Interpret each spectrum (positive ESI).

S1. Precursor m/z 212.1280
53.039 : 52 [C4H5+]; 70.065 : 386 [C4H8N+]; 71.073 : 82; 77.039 : 43 [C6H5+]; 79.054 : 48 [C6H7+]; 83.049 : 152 [C5H7O+]; 91.054 : 344 [C7H7+]; 91.907 : 41; 95.049 : 265 [C6H7O+]; 105.045 : 158; 107.049 : 46; 107.086 : 160 [C8H11+]; 117.070 : 522 [C9H9+]; 121.101 : 48 [C9H13+]; 131.085 : 730 [C10H11+]; 133.065 : 299 [C9H9O+]; 135.080 : 179 [C9H11O+]; 141.000 : 1000; 149.096 : 648 [C10H13O+]; 159.080 : 453 [C11H11O+]; 170.027 : 136; 170.916 : 51; 176.107 : 77 [C11H14NO+]; 177.091 : 864 [C11H13O2+]; 188.926 : 266; 194.118 : 75 [C11H16NO2+]
What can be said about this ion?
The ion is C11H18NO3+.

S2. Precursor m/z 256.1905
55.054 : 84 [C4H7+]; 57.070 : 60 [C4H9+]; 67.054 : 407 [C5H7+]; 69.070 : 314 [C5H9+]; 71.049 : 83 [C4H7O+]; 79.054 : 387 [C6H7+]; 81.070 : 632 [C6H9+]; 83.086 : 86 [C6H11+]; 85.065 : 80 [C5H9O+]; 91.054 : 507 [C7H7+]; 93.070 : 1000 [C7H9+]; 95.086 : 337 [C7H11+]; 100.076 : 73; 105.070 : 430 [C8H9+]; 107.085 : 493 [C8H11+]; 109.101 : 81 [C8H13+]; 111.081 : 71 [C7H11O+]; 117.070 : 192 [C9H9+]; 119.086 : 920 [C9H11+]; 121.065 : 69 [C8H9O+]; 121.101 : 197 [C9H13+]; 129.070 : 78 [C10H9+]; 131.086 : 119 [C10H11+]; 133.101 : 586 [C10H13+]; 135.081 : 253 [C9H11O+]; 135.117 : 276 [C10H15+]; 143.086 : 112 [C11H11+]; 145.101 : 119 [C11H13+]; 149.132 : 235 [C11H17+]; 157.102 : 69 [C12H13+]; 159.116 : 428 [C12H15+]; 161.097 : 105 [C11H13O+]; 161.133 : 649 [C12H17+]; 175.148 : 66 [C13H19+]; 177.127 : 83 [C12H17O+]; 185.132 : 338 [C14H17+]
Annotation?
Tentatively the lipid FA 14:3;O (C14H22O3, [M+NH4]+).

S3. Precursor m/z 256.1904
55.055 : 215 [C4H7+]; 57.034 : 410 [C3H5O+]; 67.054 : 560 [C5H7+]; 69.070 : 411 [C5H9+]; 71.049 : 662 [C4H7O+]; 79.054 : 577 [C6H7+]; 81.070 : 674 [C6H9+]; 83.085 : 157 [C6H11+]; 91.054 : 689 [C7H7+]; 93.070 : 724 [C7H9+]; 95.085 : 376 [C7H11+]; 97.065 : 230 [C6H9O+]; 105.070 : 691 [C8H9+]; 107.085 : 726 [C8H11+]; 109.065 : 244 [C7H9O+]; 109.101 : 546 [C8H13+]; 117.070 : 209 [C9H9+]; 119.085 : 1000 [C9H11+]; 121.101 : 373 [C9H13+]; 123.080 : 331 [C8H11O+]; 129.070 : 167 [C10H9+]; 131.085 : 383 [C10H11+]; 133.101 : 663 [C10H13+]; 135.080 : 355 [C9H11O+]; 137.096 : 239 [C9H13O+]; 143.086 : 263 [C11H11+]; 147.080 : 162; 147.117 : 250 [C11H15+]; 149.096 : 293; 151.112 : 206 [C10H15O+]; 157.101 : 188 [C12H13+]; 159.117 : 223 [C12H15+]; 161.132 : 794 [C12H17+]; 175.148 : 163 [C13H19+]; 185.132 : 374 [C14H17+]; 203.143 : 167 [C14H19O+]
Which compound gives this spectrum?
Tentatively the lipid FA 14:3;O (C14H22O3, [M+NH4]+).

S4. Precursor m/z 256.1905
57.034 : 321 [C3H5O+]; 67.054 : 279 [C5H7+]; 69.070 : 281 [C5H9+]; 71.049 : 765 [C4H7O+]; 79.054 : 225 [C6H7+]; 81.070 : 382 [C6H9+]; 91.054 : 323 [C7H7+]; 93.070 : 484 [C7H9+]; 95.085 : 285 [C7H11+]; 97.065 : 196 [C6H9O+]; 105.070 : 370 [C8H9+]; 107.085 : 577 [C8H11+]; 109.065 : 218 [C7H9O+]; 109.101 : 511 [C8H13+]; 117.070 : 140 [C9H9+]; 119.085 : 883 [C9H11+]; 121.101 : 332 [C9H13+]; 123.080 : 327 [C8H11O+]; 131.086 : 345 [C10H11+]; 133.101 : 846 [C10H13+]; 135.080 : 371 [C9H11O+]; 135.117 : 148 [C10H15+]; 137.096 : 292 [C9H13O+]; 143.085 : 203 [C11H11+]; 147.080 : 170; 147.117 : 341 [C11H15+]; 149.096 : 390; 151.112 : 483 [C10H15O+]; 159.117 : 275 [C12H15+]; 161.097 : 156 [C11H13O+]; 161.132 : 1000 [C12H17+]; 168.138 : 188 [C10H18NO+]; 175.148 : 379 [C13H19+]; 185.132 : 734 [C14H17+]; 203.143 : 622 [C14H19O+]; 221.153 : 222 [C14H21O2+]
What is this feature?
Tentatively the lipid FA 14:3;O (C14H22O3, [M+NH4]+).

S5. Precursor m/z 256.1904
55.055 : 177 [C4H7+]; 57.034 : 398 [C3H5O+]; 67.054 : 571 [C5H7+]; 69.070 : 424 [C5H9+]; 71.049 : 614 [C4H7O+]; 79.054 : 487 [C6H7+]; 81.070 : 609 [C6H9+]; 83.085 : 135 [C6H11+]; 91.054 : 606 [C7H7+]; 93.070 : 766 [C7H9+]; 95.086 : 407 [C7H11+]; 97.065 : 241 [C6H9O+]; 105.070 : 630 [C8H9+]; 107.086 : 725 [C8H11+]; 109.065 : 241 [C7H9O+]; 109.101 : 520 [C8H13+]; 117.070 : 203 [C9H9+]; 119.086 : 1000 [C9H11+]; 121.101 : 281 [C9H13+]; 123.080 : 330 [C8H11O+]; 129.070 : 209 [C10H9+]; 131.085 : 407 [C10H11+]; 133.101 : 792 [C10H13+]; 135.080 : 282 [C9H11O+]; 137.096 : 232 [C9H13O+]; 143.086 : 270 [C11H11+]; 147.080 : 162; 147.117 : 287 [C11H15+]; 149.096 : 263; 151.112 : 201 [C10H15O+]; 157.101 : 145 [C12H13+]; 159.117 : 239 [C12H15+]; 161.132 : 771 [C12H17+]; 175.148 : 170 [C13H19+]; 185.132 : 381 [C14H17+]; 203.144 : 166 [C14H19O+]
What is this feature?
Tentatively the lipid FA 14:3;O (C14H22O3, [M+NH4]+).

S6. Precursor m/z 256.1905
55.054 : 248 [C4H7+]; 57.034 : 427 [C3H5O+]; 67.054 : 730 [C5H7+]; 69.070 : 449 [C5H9+]; 71.049 : 644 [C4H7O+]; 79.054 : 579 [C6H7+]; 81.070 : 636 [C6H9+]; 83.086 : 195 [C6H11+]; 91.054 : 646 [C7H7+]; 93.070 : 817 [C7H9+]; 95.085 : 416 [C7H11+]; 97.065 : 275 [C6H9O+]; 105.070 : 718 [C8H9+]; 107.086 : 781 [C8H11+]; 109.065 : 264 [C7H9O+]; 109.101 : 586 [C8H13+]; 117.070 : 223 [C9H9+]; 119.085 : 1000 [C9H11+]; 121.101 : 371 [C9H13+]; 123.080 : 351 [C8H11O+]; 129.070 : 183 [C10H9+]; 131.085 : 423 [C10H11+]; 133.101 : 830 [C10H13+]; 135.080 : 256 [C9H11O+]; 137.096 : 289 [C9H13O+]; 143.086 : 249 [C11H11+]; 147.080 : 178; 147.116 : 227 [C11H15+]; 149.096 : 335; 151.112 : 202 [C10H15O+]; 157.101 : 192 [C12H13+]; 159.117 : 248 [C12H15+]; 161.132 : 846 [C12H17+]; 175.148 : 185 [C13H19+]; 185.133 : 430 [C14H17+]; 203.142 : 164 [C14H19O+]
Best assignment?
Tentatively the lipid FA 14:3;O (C14H22O3, [M+NH4]+).

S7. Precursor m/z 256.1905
57.034 : 329 [C3H5O+]; 67.054 : 423 [C5H7+]; 69.070 : 377 [C5H9+]; 71.049 : 613 [C4H7O+]; 79.054 : 343 [C6H7+]; 81.070 : 531 [C6H9+]; 83.086 : 170 [C6H11+]; 91.054 : 391 [C7H7+]; 93.070 : 569 [C7H9+]; 95.086 : 322 [C7H11+]; 97.065 : 235 [C6H9O+]; 105.070 : 497 [C8H9+]; 107.086 : 656 [C8H11+]; 109.065 : 186 [C7H9O+]; 109.101 : 490 [C8H13+]; 117.070 : 158 [C9H9+]; 119.085 : 770 [C9H11+]; 121.101 : 322 [C9H13+]; 123.080 : 307 [C8H11O+]; 125.096 : 134 [C8H13O+]; 129.070 : 139 [C10H9+]; 131.085 : 265 [C10H11+]; 133.101 : 745 [C10H13+]; 135.080 : 285 [C9H11O+]; 137.096 : 288 [C9H13O+]; 143.085 : 228 [C11H11+]; 145.101 : 137 [C11H13+]; 147.080 : 161; 147.117 : 186 [C11H15+]; 149.096 : 287; 151.112 : 295 [C10H15O+]; 159.116 : 206 [C12H15+]; 161.132 : 1000 [C12H17+]; 175.147 : 279 [C13H19+]; 185.132 : 490 [C14H17+]; 203.142 : 317 [C14H19O+]
Identity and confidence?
Tentatively the lipid FA 14:3;O (C14H22O3, [M+NH4]+).

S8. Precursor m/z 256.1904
57.034 : 223 [C3H5O+]; 67.054 : 154 [C5H7+]; 69.070 : 169 [C5H9+]; 71.049 : 533 [C4H7O+]; 81.070 : 149 [C6H9+]; 91.054 : 366 [C7H7+]; 93.070 : 349 [C7H9+]; 95.085 : 381 [C7H11+]; 97.065 : 130 [C6H9O+]; 105.069 : 353 [C8H9+]; 107.085 : 706 [C8H11+]; 109.064 : 138 [C7H9O+]; 109.101 : 224 [C8H13+]; 119.085 : 802 [C9H11+]; 121.101 : 172 [C9H13+]; 123.080 : 171 [C8H11O+]; 129.069 : 108 [C10H9+]; 131.085 : 167 [C10H11+]; 133.100 : 631 [C10H13+]; 135.080 : 173 [C9H11O+]; 135.117 : 106 [C10H15+]; 137.095 : 113; 143.085 : 155 [C11H11+]; 145.101 : 98 [C11H13+]; 147.116 : 224 [C11H15+]; 149.096 : 229; 151.112 : 358 [C10H15O+]; 159.116 : 183 [C12H15+]; 161.095 : 110 [C11H13O+]; 161.132 : 1000 [C12H17+]; 168.139 : 109 [C10H18NO+]; 175.148 : 492 [C13H19+]; 185.132 : 713 [C14H17+]; 192.208 : 100; 203.144 : 634 [C14H19O+]; 221.154 : 131 [C14H21O2+]
Annotation?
Likely formula C14H22O3 ([M+NH4]+, ion C14H26NO3+).

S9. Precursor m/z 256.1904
57.034 : 203 [C3H5O+]; 67.054 : 417 [C5H7+]; 69.070 : 280 [C5H9+]; 71.049 : 322 [C4H7O+]; 79.054 : 287 [C6H7+]; 81.070 : 438 [C6H9+]; 83.966 : 213; 91.054 : 217 [C7H7+]; 93.070 : 795 [C7H9+]; 95.049 : 183 [C6H7O+]; 95.086 : 442 [C7H11+]; 97.065 : 224 [C6H9O+]; 105.070 : 229 [C8H9+]; 107.085 : 408 [C8H11+]; 119.085 : 1000 [C9H11+]; 121.101 : 260 [C9H13+]; 131.085 : 240 [C10H11+]; 133.101 : 802 [C10H13+]; 137.096 : 285 [C9H13O+]; 149.081 : 202; 149.095 : 205; 161.132 : 821 [C12H17+]; 169.102 : 193; 174.989 : 207; 185.132 : 334 [C14H17+]; 221.135 : 248; 239.048 : 190
What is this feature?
Tentatively the lipid FA 14:3;O (C14H22O3, [M+NH4]+).

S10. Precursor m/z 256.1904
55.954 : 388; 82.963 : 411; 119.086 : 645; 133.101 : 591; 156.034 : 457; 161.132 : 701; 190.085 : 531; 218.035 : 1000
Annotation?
The ion is C14H26NO3+. A better scan would help confirm this. Much of the strong signal is not assigned to this ion.

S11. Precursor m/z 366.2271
69.034 : 41 [C4H5O+]; 71.049 : 99 [C4H7O+]; 81.070 : 43 [C6H9+]; 91.054 : 64 [C7H7+]; 93.070 : 56 [C7H9+]; 105.070 : 95 [C8H9+]; 107.086 : 50 [C8H11+]; 109.065 : 511 [C7H9O+]; 119.085 : 114 [C9H11+]; 121.064 : 47 [C8H9O+]; 131.085 : 41 [C10H11+]; 133.064 : 120 [C9H9O+]; 135.080 : 255 [C9H11O+]; 143.085 : 46 [C11H11+]; 145.101 : 121 [C11H13+]; 147.081 : 160 [C10H11O+]; 151.075 : 1000 [C9H11O2+]; 155.085 : 41 [C12H11+]; 157.101 : 100 [C12H13+]; 159.081 : 129 [C11H11O+]; 159.117 : 42 [C12H15+]; 161.096 : 45 [C11H13O+]; 171.080 : 49 [C12H11O+]; 171.117 : 101 [C13H15+]; 173.096 : 213 [C12H13O+]; 173.132 : 45 [C13H17+]; 181.101 : 172 [C14H13+]; 187.111 : 48 [C13H15O+]; 197.096 : 52 [C14H13O+]; 199.111 : 392 [C14H15O+]; 201.127 : 54 [C14H17O+]; 209.096 : 959; 211.111 : 144; 223.112 : 42; 227.106 : 294; 295.169 : 145 [C20H23O2+]
Which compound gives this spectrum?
Likely formula C20H28O5 ([M+NH4]+, ion C20H32NO5+).

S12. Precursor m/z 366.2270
69.034 : 97 [C4H5O+]; 71.049 : 73 [C4H7O+]; 81.070 : 69 [C6H9+]; 91.054 : 72 [C7H7+]; 93.070 : 83 [C7H9+]; 105.070 : 90 [C8H9+]; 107.086 : 91 [C8H11+]; 109.065 : 488 [C7H9O+]; 119.086 : 112 [C9H11+]; 121.065 : 106 [C8H9O+]; 131.085 : 52 [C10H11+]; 133.065 : 148 [C9H9O+]; 135.080 : 234 [C9H11O+]; 143.086 : 87 [C11H11+]; 145.101 : 154 [C11H13+]; 147.080 : 152 [C10H11O+]; 151.075 : 935 [C9H11O2+]; 157.101 : 56 [C12H13+]; 159.080 : 136 [C11H11O+]; 161.096 : 80 [C11H13O+]; 171.081 : 49 [C12H11O+]; 171.116 : 93 [C13H15+]; 173.096 : 227 [C12H13O+]; 181.101 : 192 [C14H13+]; 187.111 : 75 [C13H15O+]; 197.095 : 91 [C14H13O+]; 199.112 : 379 [C14H15O+]; 201.127 : 59 [C14H17O+]; 209.096 : 1000; 211.112 : 141; 213.128 : 51; 223.112 : 101; 225.127 : 68; 227.106 : 308; 267.175 : 51 [C19H23O+]; 295.168 : 139 [C20H23O2+]
Identity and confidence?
Likely formula C20H28O5 ([M+NH4]+, ion C20H32NO5+).

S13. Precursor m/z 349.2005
69.034 : 83 [C4H5O+]; 79.054 : 76 [C6H7+]; 81.070 : 78 [C6H9+]; 91.054 : 121 [C7H7+]; 93.070 : 101 [C7H9+]; 105.070 : 131 [C8H9+]; 107.086 : 120 [C8H11+]; 109.065 : 692 [C7H9O+]; 119.085 : 124 [C9H11+]; 121.065 : 112 [C8H9O+]; 131.085 : 77 [C10H11+]; 133.065 : 178 [C9H9O+]; 135.080 : 235 [C9H11O+]; 143.085 : 120 [C11H11+]; 145.101 : 139 [C11H13+]; 147.080 : 164 [C10H11O+]; 151.075 : 872 [C9H11O2+]; 155.085 : 62 [C12H11+]; 157.101 : 72 [C12H13+]; 159.080 : 137 [C11H11O+]; 161.096 : 81 [C11H13O+]; 169.101 : 63 [C13H13+]; 171.080 : 63 [C12H11O+]; 171.117 : 119 [C13H15+]; 173.096 : 194 [C12H13O+]; 181.101 : 189 [C14H13+]; 185.096 : 66 [C13H13O+]; 195.116 : 64; 197.096 : 90; 199.112 : 367 [C14H15O+]; 209.096 : 1000; 211.112 : 101; 223.111 : 94; 225.127 : 63; 227.106 : 286; 295.170 : 71 [C20H23O2+]
What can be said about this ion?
Likely formula C20H28O5 ([M+H]+, ion C20H29O5+).

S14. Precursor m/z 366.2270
69.034 : 74 [C4H5O+]; 71.049 : 60 [C4H7O+]; 81.070 : 61 [C6H9+]; 91.054 : 80 [C7H7+]; 93.070 : 110 [C7H9+]; 105.070 : 104 [C8H9+]; 107.085 : 86 [C8H11+]; 109.065 : 538 [C7H9O+]; 119.086 : 119 [C9H11+]; 121.065 : 116 [C8H9O+]; 131.086 : 65 [C10H11+]; 133.065 : 150 [C9H9O+]; 135.080 : 249 [C9H11O+]; 143.086 : 60 [C11H11+]; 145.101 : 138 [C11H13+]; 147.080 : 199 [C10H11O+]; 151.075 : 962 [C9H11O2+]; 157.101 : 58 [C12H13+]; 159.080 : 116 [C11H11O+]; 161.096 : 79 [C11H13O+]; 169.101 : 62 [C13H13+]; 171.080 : 75 [C12H11O+]; 171.117 : 99 [C13H15+]; 173.096 : 210 [C12H13O+]; 181.101 : 185 [C14H13+]; 185.096 : 73 [C13H13O+]; 195.117 : 55 [C15H15+]; 197.096 : 101 [C14H13O+]; 199.112 : 376 [C14H15O+]; 209.096 : 1000; 211.111 : 129; 213.128 : 62; 223.111 : 100; 225.127 : 90; 227.106 : 295; 295.169 : 114 [C20H23O2+]
Which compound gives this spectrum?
Likely formula C20H28O5 ([M+NH4]+, ion C20H32NO5+).

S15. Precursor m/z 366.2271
91.054 : 566 [C7H7+]; 105.070 : 363 [C8H9+]; 107.086 : 150 [C8H11+]; 109.065 : 707 [C7H9O+]; 120.975 : 157; 121.065 : 197 [C8H9O+]; 131.086 : 198 [C10H11+]; 135.080 : 189 [C9H11O+]; 143.086 : 240 [C11H11+]; 159.080 : 181 [C11H11O+]; 161.175 : 171; 166.078 : 305 [C13H10+•]; 171.118 : 158 [C13H15+]; 209.096 : 1000; 226.852 : 158
What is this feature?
Likely formula C20H28O5 ([M+NH4]+, ion C20H32NO5+). A better scan would help confirm this.
Chance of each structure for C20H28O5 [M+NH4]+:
  CC(=CCCc1ccoc1)C1CC=C(CCC(O)C(C)(C)O)C(=O)O1 (in silico) 12%
  other 88%

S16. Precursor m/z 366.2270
60.004 : 48; 109.065 : 220 [C7H9O+]; 135.080 : 78 [C9H11O+]; 145.101 : 55 [C11H13+]; 151.075 : 1000 [C9H11O2+]; 159.117 : 49 [C12H15+]; 173.095 : 73 [C12H13O+]; 194.077 : 51; 199.112 : 101 [C14H15O+]; 209.096 : 576; 215.108 : 66; 227.106 : 248; 243.141 : 57; 267.174 : 84 [C19H23O+]; 283.086 : 51; 285.184 : 62 [C19H25O2+]; 295.169 : 389 [C20H23O2+]; 313.181 : 107 [C20H25O3+]
Best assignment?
Likely formula C20H28O5 ([M+NH4]+, ion C20H32NO5+).
Chance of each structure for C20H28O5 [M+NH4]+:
  CC(=CCCc1ccoc1)C1CC=C(CCC(O)C(C)(C)O)C(=O)O1 (in silico) 15%
  other 85%
